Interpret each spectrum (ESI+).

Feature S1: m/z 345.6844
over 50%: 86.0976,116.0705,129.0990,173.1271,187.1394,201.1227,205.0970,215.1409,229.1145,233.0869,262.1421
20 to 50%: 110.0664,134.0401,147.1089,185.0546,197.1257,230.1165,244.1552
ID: Fragments with one fitting formula: 116.0705 C5H10NO2+, 86.0976 C5H12N+. It comes off at 86 s.

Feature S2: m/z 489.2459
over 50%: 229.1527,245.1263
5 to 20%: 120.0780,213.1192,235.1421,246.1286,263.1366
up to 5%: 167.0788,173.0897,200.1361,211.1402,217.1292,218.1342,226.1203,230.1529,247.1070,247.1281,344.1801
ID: Best ion formula, uncertain: C28H33N4O4+. Confidence 0.56. It comes off at 171 s.
Annotated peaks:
  m/z 217.1292 C8H17N4O3+
  m/z 229.1527 C11H21N2O3+
  m/z 247.1070 C13H15N2O3+
  m/z 263.1366 C14H19N2O3+

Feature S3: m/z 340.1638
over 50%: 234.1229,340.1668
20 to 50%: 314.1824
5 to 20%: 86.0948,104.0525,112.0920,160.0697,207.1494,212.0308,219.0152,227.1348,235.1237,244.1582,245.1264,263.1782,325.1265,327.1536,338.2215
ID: Tentative formulas, best first: C19H22N3O3+ 0.35. Fragments with one fitting formula: 86.0948 C5H12N+. It comes off at 207 s.

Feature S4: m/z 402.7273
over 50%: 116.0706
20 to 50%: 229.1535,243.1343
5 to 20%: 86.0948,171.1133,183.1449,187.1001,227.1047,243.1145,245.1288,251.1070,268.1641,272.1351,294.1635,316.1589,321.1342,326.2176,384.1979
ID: Fragments with one fitting formula: 116.0706 C5H10NO2+, 86.0948 C5H12N+. It comes off at 207 s.

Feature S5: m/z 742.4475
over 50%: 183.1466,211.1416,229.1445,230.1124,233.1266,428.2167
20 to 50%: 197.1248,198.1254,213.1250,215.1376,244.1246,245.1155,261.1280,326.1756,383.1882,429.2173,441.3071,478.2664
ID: No annotation. It comes off at 224 s.

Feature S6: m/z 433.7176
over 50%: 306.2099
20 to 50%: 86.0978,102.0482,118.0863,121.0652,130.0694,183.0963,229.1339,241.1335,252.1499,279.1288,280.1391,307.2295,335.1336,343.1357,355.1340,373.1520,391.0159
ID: Fragments with one fitting formula: 118.0863 C5H12NO2+, 86.0978 C5H12N+. It comes off at 251 s.

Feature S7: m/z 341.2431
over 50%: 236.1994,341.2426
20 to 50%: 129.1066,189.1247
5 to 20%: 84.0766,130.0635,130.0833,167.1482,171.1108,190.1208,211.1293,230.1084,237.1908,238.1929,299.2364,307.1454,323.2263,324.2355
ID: Tentative formulas, best first: C18H33N2O4+ 0.08. It comes off at 258 s.

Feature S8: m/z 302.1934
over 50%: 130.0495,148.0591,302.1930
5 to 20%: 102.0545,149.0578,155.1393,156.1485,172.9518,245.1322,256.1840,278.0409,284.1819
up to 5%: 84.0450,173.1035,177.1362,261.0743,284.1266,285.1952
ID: Likely Glu-C10:0, CCCCCCCCCC(=O)NC(CCC(=O)O)C(=O)O (C15H27NO5, [M+H]+). Likely class: Carboxylic acids and derivatives. Confidence 0.74. It comes off at 272 s.
Annotated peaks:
  m/z 84.0450 C4H6NO+
  m/z 102.0545 C4H8NO2+
  m/z 130.0495 C5H8NO3+ (C10H20O2 lost)
  m/z 148.0591 C5H10NO4+ (C10H18O lost)
  m/z 149.0578 C9H9O2+ (C6H19NO3 lost)
  m/z 284.1819 C15H26NO4+ (H2O lost)
  m/z 302.1930 precursor
Ranked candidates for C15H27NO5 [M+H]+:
  Glu-C10:0, CCCCCCCCCC(=O)NC(CCC(=O)O)C(=O)O, p=0.74
  not listed, p=0.26

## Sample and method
Source: Staphylococcus capitis
Instrument: maXis
Medium: Tryptic Soy Broth
Extract: methanol
Setting: healthy human skin isolate
Material: bacterial culture supernatant extract
Study: Staphylococcus healthy skin isolates
